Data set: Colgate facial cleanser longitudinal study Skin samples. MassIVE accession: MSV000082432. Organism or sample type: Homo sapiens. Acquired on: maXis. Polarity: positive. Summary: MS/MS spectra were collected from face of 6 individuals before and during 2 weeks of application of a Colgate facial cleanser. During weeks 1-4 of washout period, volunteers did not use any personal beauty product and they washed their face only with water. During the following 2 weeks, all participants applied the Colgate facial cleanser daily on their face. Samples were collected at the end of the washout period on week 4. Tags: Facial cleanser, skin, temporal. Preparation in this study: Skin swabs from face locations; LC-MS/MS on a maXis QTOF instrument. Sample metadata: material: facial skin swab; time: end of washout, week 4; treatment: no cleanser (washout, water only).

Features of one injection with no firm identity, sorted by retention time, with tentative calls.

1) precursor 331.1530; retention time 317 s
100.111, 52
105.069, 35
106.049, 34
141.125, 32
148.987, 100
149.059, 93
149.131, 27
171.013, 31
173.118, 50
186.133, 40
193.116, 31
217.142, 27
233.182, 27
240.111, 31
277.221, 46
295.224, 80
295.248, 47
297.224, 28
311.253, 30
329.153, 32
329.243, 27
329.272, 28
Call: By mass alone: 106.049 C3H8NO3+, 100.111 C6H14N+.

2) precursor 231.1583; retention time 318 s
97.100, 21 C7H13+
101.096, 7 C6H13O+
110.076, 5
125.096, 34 C8H13O+
135.080, 18 C9H11O+ loss of C3H12O3
153.090, 24 C9H13O2+ loss of C3H10O2
157.120, 11
171.098, 4
171.137, 15 C10H19O2+ loss of C2H4O2
171.940, 2
173.089, 1
177.089, 7
181.157, 7
185.121, 11
199.133, 6 C11H19O3+ loss of CH4O
203.127, 100 C10H19O4+ loss of C2H4
204.134, 11
217.145, 95 C11H21O4+ loss of CH2
217.874, 2
218.144, 6
219.160, 5
231.160, 29 precursor
Call: Tentatively 9-O-ethyl 1-O-methyl nonanedioate, CCOC(=O)CCCCCCCC(=O)OC (C12H22O4, [M+H]+). Likely class: Fatty Acyls.
Candidates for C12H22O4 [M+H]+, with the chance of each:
9-O-ethyl 1-O-methyl nonanedioate, CCOC(=O)CCCCCCCC(=O)OC, p=0.63
none of these, p=0.37

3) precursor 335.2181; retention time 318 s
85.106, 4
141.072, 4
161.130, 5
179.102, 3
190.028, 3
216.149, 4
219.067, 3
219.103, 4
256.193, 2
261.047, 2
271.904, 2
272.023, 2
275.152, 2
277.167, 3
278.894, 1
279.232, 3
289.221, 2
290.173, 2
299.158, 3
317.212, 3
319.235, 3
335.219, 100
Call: Tentative composition C20H31O4+. A better scan would help confirm this.

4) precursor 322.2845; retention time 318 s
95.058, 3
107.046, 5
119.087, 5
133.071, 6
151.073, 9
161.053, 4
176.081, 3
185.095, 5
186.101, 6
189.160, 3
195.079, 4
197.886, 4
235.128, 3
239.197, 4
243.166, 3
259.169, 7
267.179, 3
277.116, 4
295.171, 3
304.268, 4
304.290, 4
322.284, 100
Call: The ion is C19H36N3O+. A better scan would help confirm this.

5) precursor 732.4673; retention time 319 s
97.067, 8
98.099, 9
130.049, 11 C5H8NO3+
142.123, 93 C8H16NO+
143.125, 14
149.090, 8
165.093, 10
177.053, 43 C10H9O3+
189.106, 12
190.102, 14
203.113, 8
256.128, 12
289.213, 8
347.205, 15 C17H31O7+
349.193, 8 C27H25+
393.080, 9 C18H17O10+
467.218, 9
485.235, 8 C24H37O10+
501.282, 8 C29H41O7+
515.298, 11 C30H43O7+
637.378, 8
732.468, 100 precursor
Call: Likely Spinosyn A, CCC1CCCC(OC2CCC(N(C)C)C(C)O2)C(C)C(=O)C2=CC3C(C=CC4CC(OC5OC(C)C(OC)C(OC)C5OC)CC43)C2CC(=O)O1 or a close isomer (C41H65NO10, [M+H]+).
Candidates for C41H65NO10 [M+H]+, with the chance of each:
CCC1CCCC(OC2CCC(N(C)C)C(C)O2)C(C)C(=O)C2=CC3C(C=CC4CC(OC5OC(C)C(OC)C(OC)C5CO)CC43)C2CC(=O)O1, p=0.19
Spinosyn A, CCC1CCCC(OC2CCC(N(C)C)C(C)O2)C(C)C(=O)C2=CC3C(C=CC4CC(OC5OC(C)C(OC)C(OC)C5OC)CC43)C2CC(=O)O1, p=0.16
Spinosyn L, CCC1CCCC(OC2CCC(N(C)C)C(C)O2)C(C)C(=O)C2=CC3C(C=C(C)C4CC(OC5OC(C)C(OC)C(O)C5OC)CC43)C2CC(=O)O1, p=0.15
CCC1CCCC(OC2CCC(N(C)C)C(C)O2)C(C)C(=O)C2=CC3C(C=C(C)C4CC(OC5OC(C)C(OC)C(OC)C5O)CC43)C2CC(=O)O1, p=0.04
none of these, p=0.46

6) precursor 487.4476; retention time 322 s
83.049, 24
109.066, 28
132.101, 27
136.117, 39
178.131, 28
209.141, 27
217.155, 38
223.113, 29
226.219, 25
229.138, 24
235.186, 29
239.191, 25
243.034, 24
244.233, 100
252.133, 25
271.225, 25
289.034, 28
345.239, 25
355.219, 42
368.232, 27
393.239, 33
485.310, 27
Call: The ion is C28H59N2O4+. A better scan would help confirm this. Some main peaks are unassigned, so the spectrum may be mixed.

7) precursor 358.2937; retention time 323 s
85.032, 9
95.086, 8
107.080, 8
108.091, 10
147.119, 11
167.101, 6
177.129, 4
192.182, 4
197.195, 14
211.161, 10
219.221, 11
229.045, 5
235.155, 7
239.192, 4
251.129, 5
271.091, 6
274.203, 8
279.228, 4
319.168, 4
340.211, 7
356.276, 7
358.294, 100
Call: Tentative composition C20H40NO4+. A better scan would help confirm this.

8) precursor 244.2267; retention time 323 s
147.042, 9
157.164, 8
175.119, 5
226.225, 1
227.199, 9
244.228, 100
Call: The ion is C14H30NO2+.

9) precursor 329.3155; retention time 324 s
95.086, 1
101.058, 4 C5H9O2+
123.115, 2
157.087, 2
165.085, 2
180.056, 3
212.086, 3
212.218, 5
219.212, 4
254.226, 2
268.180, 2
268.263, 100 C17H34NO+ loss of C2H7NO
269.268, 20
293.136, 3
295.231, 4
307.203, 6
309.241, 3
312.262, 3
313.222, 3
313.258, 2
329.316, 82 precursor
Call: Likely formula C19H40N2O2 ([M+H]+, ion C19H41N2O2+). A better scan would help confirm this.
Candidates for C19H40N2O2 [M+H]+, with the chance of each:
N,N-dimethyl-3-(tetradecanoylamino)propan-1-amine oxide, CCCCCCCCCCCCCC(=O)NCCC[N+](C)(C)[O-], p=0.42
none of these, p=0.58

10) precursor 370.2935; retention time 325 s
93.068, 5 C7H9+
132.063, 9
161.129, 4
189.107, 4
208.087, 7
212.201, 5 C13H26NO+
243.031, 5
251.152, 4
263.237, 9 C18H31O+
268.262, 44 C17H34NO+
269.266, 21
273.026, 4
276.198, 6
280.264, 6 C18H34NO+ loss of C3H6O3
305.223, 5
309.138, 4
311.223, 8 C18H31O4+ loss of C3H9N
336.220, 4
351.214, 5
352.284, 6 C21H38NO3+ loss of H2O
354.912, 5
370.296, 100 precursor
Call: Tentative composition C21H40NO4+.

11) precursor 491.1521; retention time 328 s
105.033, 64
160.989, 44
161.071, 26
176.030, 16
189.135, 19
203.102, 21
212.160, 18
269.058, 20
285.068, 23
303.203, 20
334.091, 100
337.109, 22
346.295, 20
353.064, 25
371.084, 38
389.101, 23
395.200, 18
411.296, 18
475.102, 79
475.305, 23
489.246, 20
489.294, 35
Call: Tentative composition C24H27O11+. A better scan would help confirm this. Some main peaks are unassigned, so the spectrum may be mixed.

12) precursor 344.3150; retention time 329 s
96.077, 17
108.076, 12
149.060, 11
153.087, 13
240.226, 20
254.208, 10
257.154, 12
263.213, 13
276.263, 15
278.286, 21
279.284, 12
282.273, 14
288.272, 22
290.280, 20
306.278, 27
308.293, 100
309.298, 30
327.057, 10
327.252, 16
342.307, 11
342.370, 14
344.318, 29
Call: The ion is C20H42NO3+.

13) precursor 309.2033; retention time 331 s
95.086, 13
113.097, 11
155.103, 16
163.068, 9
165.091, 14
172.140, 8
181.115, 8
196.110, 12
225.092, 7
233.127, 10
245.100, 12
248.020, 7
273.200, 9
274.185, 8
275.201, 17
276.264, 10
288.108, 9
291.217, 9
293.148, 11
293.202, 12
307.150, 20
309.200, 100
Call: The ion at 155.103 would be the monomer if this is a proton-bound dimer. By mass alone: 113.097 C7H13O+, 95.086 C7H11+.

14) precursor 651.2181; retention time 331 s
133.098, 6
179.103, 7 C9H16NaO2+
210.155, 7
244.207, 6
247.134, 10 C15H19O3+
309.127, 6 C23H17O+
309.179, 7
309.207, 6
319.221, 6
325.169, 7
337.105, 100
337.227, 14
338.110, 18
339.187, 9
351.129, 6 C14H23O10+
399.288, 6
449.218, 7
599.355, 6
647.350, 6
649.314, 8
649.355, 14
649.402, 6
Call: Tentative composition C36H36NaO10+.

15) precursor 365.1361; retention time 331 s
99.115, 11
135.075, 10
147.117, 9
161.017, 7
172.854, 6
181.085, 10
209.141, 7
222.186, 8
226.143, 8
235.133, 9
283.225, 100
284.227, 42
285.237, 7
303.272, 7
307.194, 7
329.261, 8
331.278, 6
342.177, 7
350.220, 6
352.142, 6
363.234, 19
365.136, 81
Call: Tentative composition C20H22NaO5+. Another ion of the same compound would help confirm this. Some main peaks are unassigned, so the spectrum may be mixed.

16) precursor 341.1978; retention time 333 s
89.058, 6
106.047, 2
107.070, 100 C4H11O3+
108.074, 5
155.179, 1
187.026, 15 C4H11O6S+
188.030, 2
240.229, 1
251.194, 1
259.163, 1
261.241, 20 C15H33O3+ loss of SO3
262.241, 3
339.103, 2
341.199, 3 precursor
Call: Tentatively 2-(2-undecoxyethoxy)ethyl hydrogen sulfate, CCCCCCCCCCCOCCOCCOS(=O)(=O)O or a related isomer (C15H32O6S, [M+H]+). Likely class: Organic sulfuric acids and derivatives.
Candidates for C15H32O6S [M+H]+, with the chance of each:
2-(2-undecoxyethoxy)ethyl hydrogen sulfate, CCCCCCCCCCCOCCOCCOS(=O)(=O)O, p=0.59
none of these, p=0.41

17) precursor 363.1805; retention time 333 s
91.053, 2
95.087, 2
119.080, 1
125.064, 2
129.053, 2
135.120, 2
161.095, 1
196.149, 2
199.144, 2
206.065, 1
221.227, 2
283.223, 100 C15H32NaO3+ loss of SO3
284.224, 20
291.120, 2
327.224, 2
328.227, 1
339.192, 2
343.195, 2
345.271, 2
361.169, 1
361.238, 2
363.180, 5 precursor
Call: Tentatively 2-(2-undecoxyethoxy)ethyl hydrogen sulfate, CCCCCCCCCCCOCCOCCOS(=O)(=O)O or a related isomer (C15H32O6S, [M+Na]+). Likely class: Organic sulfuric acids and derivatives. Another ion of the same compound would help confirm this.

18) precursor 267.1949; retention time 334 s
109.102, 42 C8H13+
110.065, 27
133.102, 62 C10H13+
151.108, 35
152.081, 33
159.117, 28
177.162, 32 C13H21+ loss of C3H6O3
231.174, 23 C16H23O+ loss of 2 H2O
233.220, 10
249.089, 6
249.185, 100 C16H25O2+ loss of H2O
250.020, 10
250.186, 49
261.040, 27
265.211, 25
265.262, 20
Call: Likely formula C16H26O3 ([M+H]+, ion C16H27O3+).
Candidates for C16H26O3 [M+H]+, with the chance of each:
5-Pentyl-2-furanheptanoic acid, CCCCCc1ccc(CCCCCCC(=O)O)o1, p=0.05
5-oxo-2-[(E)-undec-2-enyl]oxolane-3-carbaldehyde, CCCCCCCCC=CCC1OC(=O)CC1C=O, p=0.04
FA 16:3+1O, CCC=CCC1C(=O)CCC1CCCCCC(=O)O, p=0.04
none of these, p=0.87

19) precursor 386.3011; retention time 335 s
127.077, 5
151.094, 10
155.178, 6 C11H23+
159.073, 27
175.099, 7
176.099, 10
205.195, 5 C15H25+
210.214, 6
267.229, 29
273.161, 5
288.020, 5
305.274, 14
343.315, 8
353.237, 5
367.248, 5
368.297, 8
369.192, 7
369.275, 100 C20H37N2O4+ loss of NH3
370.280, 29
371.279, 9
384.306, 5
386.296, 11
Call: Likely formula C20H39N3O4 ([M+H]+, ion C20H40N3O4+). A better scan would help confirm this.

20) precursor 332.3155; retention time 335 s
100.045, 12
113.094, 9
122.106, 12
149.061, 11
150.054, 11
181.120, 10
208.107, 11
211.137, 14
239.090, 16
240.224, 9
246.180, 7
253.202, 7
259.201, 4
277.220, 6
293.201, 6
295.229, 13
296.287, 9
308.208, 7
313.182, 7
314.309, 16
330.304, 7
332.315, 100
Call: Tentative composition C19H42NO3+. A better scan would help confirm this.

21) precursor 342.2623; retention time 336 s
88.036, 6
89.060, 6
93.069, 12 C7H9+
97.098, 5
106.048, 58 C3H8NO3+
107.069, 51 C4H11O3+
108.076, 6
121.100, 9 C9H13+
135.112, 5
163.074, 15
187.026, 7
205.049, 6
220.214, 7
237.216, 6
240.229, 15
243.129, 6
255.231, 7 C16H31O2+ loss of C3H5NO2
261.243, 13 C15H33O3+ loss of C4H3NO
269.135, 6
324.268, 5
340.251, 10
342.261, 100 precursor
Call: Tentative composition C19H36NO4+.

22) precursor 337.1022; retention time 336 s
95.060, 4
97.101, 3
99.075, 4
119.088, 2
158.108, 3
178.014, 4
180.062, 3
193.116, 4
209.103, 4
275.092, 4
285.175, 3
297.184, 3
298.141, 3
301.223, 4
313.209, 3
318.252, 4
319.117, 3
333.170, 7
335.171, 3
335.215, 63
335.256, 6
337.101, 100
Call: Tentative composition C18H18NaO5+. Another ion of the same compound would help confirm this.
